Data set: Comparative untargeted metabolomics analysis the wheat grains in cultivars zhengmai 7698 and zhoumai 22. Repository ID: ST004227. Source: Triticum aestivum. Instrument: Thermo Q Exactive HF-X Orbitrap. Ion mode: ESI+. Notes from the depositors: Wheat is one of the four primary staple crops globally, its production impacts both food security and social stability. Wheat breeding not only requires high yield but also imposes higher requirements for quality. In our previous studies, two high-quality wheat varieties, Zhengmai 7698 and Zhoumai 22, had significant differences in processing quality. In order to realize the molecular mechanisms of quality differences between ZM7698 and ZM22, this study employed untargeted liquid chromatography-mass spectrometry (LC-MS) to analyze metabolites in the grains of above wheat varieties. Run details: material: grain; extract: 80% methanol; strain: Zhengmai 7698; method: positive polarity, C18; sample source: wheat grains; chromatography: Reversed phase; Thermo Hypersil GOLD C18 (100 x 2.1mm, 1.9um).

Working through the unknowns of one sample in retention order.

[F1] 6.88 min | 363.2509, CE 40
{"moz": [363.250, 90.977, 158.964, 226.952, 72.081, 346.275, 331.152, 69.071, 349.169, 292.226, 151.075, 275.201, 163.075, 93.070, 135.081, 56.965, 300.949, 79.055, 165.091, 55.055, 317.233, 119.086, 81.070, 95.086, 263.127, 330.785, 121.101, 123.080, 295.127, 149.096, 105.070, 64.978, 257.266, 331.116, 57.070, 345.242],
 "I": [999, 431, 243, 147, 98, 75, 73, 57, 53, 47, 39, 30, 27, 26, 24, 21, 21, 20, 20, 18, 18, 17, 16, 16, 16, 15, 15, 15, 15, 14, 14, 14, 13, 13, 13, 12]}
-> Ion formula C20H36NaO4+; adduct and structure open. This ion alone may not settle the call. The spectrum may be mixed.

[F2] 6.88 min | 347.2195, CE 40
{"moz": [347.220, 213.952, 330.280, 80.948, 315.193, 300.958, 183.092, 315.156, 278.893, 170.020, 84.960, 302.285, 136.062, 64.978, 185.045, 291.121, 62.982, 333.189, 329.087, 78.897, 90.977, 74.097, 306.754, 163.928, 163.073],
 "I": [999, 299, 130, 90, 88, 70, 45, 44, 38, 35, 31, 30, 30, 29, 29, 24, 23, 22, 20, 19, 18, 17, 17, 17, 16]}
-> Ion formula C19H32NaO4+; adduct and structure open. This ion alone may not settle the call. The spectrum may be mixed.

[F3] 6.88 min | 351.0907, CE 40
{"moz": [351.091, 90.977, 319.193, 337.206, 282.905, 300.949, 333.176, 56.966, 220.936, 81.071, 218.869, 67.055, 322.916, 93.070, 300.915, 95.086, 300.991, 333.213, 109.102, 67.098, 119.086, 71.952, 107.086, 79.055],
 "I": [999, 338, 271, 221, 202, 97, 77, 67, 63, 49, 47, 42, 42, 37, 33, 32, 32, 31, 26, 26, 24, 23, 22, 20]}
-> By mass alone: 119.086 C9H11+, 109.102 C8H13+, 107.086 C8H11+, 95.086 C7H11+, 93.070 C7H9+, 81.071 C6H9+, 79.055 C6H7+, 67.055 C5H7+. The spectrum may be mixed.

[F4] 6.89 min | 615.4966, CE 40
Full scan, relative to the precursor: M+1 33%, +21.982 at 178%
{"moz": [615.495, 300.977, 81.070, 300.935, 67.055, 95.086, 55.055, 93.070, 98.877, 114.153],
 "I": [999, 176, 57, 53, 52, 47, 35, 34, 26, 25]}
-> By mass alone: 95.086 C7H11+, 93.070 C7H9+, 81.070 C6H9+, 67.055 C5H7+, 55.055 C4H7+.

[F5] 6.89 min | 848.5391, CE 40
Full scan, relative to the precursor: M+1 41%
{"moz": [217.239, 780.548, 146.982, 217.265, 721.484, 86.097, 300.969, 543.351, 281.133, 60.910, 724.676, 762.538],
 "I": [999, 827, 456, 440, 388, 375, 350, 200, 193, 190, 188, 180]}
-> Neutral losses: C3H2O3 to 762.538. By mass alone: 86.097 C5H12N+.

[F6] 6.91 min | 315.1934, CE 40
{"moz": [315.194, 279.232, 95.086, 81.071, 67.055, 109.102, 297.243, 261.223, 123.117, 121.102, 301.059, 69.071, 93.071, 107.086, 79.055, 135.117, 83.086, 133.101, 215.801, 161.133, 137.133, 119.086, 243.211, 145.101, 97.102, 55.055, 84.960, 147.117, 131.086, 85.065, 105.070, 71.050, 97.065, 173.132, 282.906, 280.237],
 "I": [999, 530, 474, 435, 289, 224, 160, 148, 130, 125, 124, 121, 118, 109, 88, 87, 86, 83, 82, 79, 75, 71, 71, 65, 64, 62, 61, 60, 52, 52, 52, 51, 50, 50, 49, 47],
 "ion": ["C18H28NaO3+ precursor", "", "C7H11+", "C6H9+", "C5H7+", "C8H13+", "", "", "C9H15+", "C9H13+", "", "C5H9+", "C7H9+", "C8H11+", "C6H7+", "C10H15+", "C6H11+", "C10H13+", "", "C12H17+", "C10H17+", "C9H11+", "", "C11H13+", "C7H13+", "C4H7+", "", "C11H15+", "C10H11+", "C5H9O+", "C8H9+", "C4H7O+", "C6H9O+", "C13H17+", "", ""]}
-> Ion formula probably C18H28NaO3+. (p = 0.59) The spectrum may be mixed.

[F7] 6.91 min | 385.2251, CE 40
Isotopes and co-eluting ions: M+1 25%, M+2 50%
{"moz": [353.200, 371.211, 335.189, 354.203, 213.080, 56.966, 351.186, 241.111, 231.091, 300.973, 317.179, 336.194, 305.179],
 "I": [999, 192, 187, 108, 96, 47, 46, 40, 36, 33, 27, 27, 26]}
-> Formula candidates: C20H34ClN2O3+ 0.32. Neutral losses: CH4O to 353.200.

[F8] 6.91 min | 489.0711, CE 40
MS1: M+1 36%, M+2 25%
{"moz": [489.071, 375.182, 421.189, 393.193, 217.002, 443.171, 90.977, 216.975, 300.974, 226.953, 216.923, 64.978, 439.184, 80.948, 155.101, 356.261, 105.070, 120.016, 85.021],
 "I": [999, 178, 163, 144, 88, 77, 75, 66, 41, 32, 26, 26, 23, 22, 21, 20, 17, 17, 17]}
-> Likely inorganic or metal-containing ion. A better scan would help confirm this. (p = 0.78)

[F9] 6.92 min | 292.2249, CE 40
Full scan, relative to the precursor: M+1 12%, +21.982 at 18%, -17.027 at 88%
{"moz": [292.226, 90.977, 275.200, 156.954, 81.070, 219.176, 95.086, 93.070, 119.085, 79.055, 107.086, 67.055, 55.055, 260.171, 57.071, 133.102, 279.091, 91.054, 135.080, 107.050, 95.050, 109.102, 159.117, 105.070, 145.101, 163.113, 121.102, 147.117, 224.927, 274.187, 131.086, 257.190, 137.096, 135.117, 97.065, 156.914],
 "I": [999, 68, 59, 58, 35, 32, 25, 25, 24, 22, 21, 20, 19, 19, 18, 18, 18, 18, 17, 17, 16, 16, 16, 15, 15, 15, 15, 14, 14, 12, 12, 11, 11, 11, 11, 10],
 "ion": ["C16H31NNaO2+ precursor", "", "", "", "C6H9+", "C15H23O+ loss of CH8NNaO", "C7H11+", "C7H9+", "C9H11+", "C6H7+", "C8H11+", "C5H7+", "C4H7+", "", "C4H9+", "C10H13+", "", "C7H7+", "C9H11O+", "C7H7O+", "C6H7O+", "C8H13+", "C12H15+", "C8H9+", "C11H13+", "", "C9H13+", "C11H15+", "", "", "C10H11+", "", "C9H13O+", "C10H15+", "C6H9O+", ""]}
-> Ion formula probably C16H31NNaO2+. This ion alone may not settle the call. (p = 0.67)

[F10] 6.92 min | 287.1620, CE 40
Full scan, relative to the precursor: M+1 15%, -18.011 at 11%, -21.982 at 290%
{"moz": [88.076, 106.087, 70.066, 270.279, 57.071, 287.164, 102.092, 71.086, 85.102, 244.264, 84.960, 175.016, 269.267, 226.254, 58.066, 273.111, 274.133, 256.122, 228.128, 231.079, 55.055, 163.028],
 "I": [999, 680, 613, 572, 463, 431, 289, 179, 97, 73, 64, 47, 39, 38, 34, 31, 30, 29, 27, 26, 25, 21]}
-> By mass alone: 106.087 C4H12NO2+, 102.092 C5H12NO+, 88.076 C4H10NO+, 85.102 C6H13+, 71.086 C5H11+, 70.066 C4H8N+, 57.071 C4H9+.

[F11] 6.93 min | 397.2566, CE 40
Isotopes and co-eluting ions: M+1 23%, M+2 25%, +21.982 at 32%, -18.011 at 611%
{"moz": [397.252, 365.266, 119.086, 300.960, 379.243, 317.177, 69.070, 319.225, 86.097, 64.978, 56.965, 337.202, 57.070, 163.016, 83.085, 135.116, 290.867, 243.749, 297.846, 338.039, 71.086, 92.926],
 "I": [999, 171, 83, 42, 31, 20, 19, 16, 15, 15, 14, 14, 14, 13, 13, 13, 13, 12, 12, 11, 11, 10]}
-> By mass alone: 119.086 C9H11+, 86.097 C5H12N+, 83.085 C6H11+, 71.086 C5H11+, 69.070 C5H9+, 57.070 C4H9+.

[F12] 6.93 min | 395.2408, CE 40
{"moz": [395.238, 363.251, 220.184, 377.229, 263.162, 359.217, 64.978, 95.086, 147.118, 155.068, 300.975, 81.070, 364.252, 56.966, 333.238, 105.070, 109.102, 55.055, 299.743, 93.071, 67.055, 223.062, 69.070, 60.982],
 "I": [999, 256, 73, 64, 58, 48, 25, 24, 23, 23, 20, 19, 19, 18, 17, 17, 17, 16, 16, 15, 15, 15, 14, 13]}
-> By mass alone: 147.118 C11H15+, 109.102 C8H13+, 105.070 C8H9+, 95.086 C7H11+, 93.071 C7H9+, 81.070 C6H9+, 69.070 C5H9+, 67.055 C5H7+, 55.055 C4H7+. The spectrum may be mixed.

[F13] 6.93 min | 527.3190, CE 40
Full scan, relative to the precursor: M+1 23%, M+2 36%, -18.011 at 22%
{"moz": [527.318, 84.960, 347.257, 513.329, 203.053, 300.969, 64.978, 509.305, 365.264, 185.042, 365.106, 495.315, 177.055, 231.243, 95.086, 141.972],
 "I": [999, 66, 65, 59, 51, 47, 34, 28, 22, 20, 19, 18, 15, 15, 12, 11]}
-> Ion formula probably C26H48NaO9+.

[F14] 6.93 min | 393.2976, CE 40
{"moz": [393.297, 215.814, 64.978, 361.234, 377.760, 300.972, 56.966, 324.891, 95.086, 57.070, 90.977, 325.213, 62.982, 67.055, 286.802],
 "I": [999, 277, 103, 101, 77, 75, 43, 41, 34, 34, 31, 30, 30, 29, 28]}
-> By mass alone: 95.086 C7H11+, 67.055 C5H7+, 57.070 C4H9+. The spectrum may be mixed.

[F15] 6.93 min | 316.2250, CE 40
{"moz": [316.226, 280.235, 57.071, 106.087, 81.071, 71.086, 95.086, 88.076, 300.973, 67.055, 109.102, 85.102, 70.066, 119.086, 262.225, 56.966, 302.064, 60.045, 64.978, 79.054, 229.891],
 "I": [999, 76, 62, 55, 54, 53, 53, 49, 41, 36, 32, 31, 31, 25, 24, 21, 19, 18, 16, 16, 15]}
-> By mass alone: 119.086 C9H11+, 109.102 C8H13+, 106.087 C4H12NO2+, 95.086 C7H11+, 88.076 C4H10NO+, 85.102 C6H13+, 81.071 C6H9+, 79.054 C6H7+, 71.086 C5H11+, 70.066 C4H8N+, 67.055 C5H7+, 57.071 C4H9+. The spectrum may be mixed.

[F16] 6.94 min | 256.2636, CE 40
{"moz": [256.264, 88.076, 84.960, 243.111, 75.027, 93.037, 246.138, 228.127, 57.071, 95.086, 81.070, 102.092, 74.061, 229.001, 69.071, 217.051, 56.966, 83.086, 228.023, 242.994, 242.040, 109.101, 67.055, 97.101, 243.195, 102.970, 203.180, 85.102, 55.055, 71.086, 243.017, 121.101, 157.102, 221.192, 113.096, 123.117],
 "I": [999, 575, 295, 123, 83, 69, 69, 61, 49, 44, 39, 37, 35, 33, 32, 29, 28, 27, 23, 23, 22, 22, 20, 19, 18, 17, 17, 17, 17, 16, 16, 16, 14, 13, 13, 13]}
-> [M+H]+ of C16H33NO; a weak lead is Palmitamide, CCCCCCCCCCCCCCCC(N)=O or something close to it. The spectrum may be mixed.
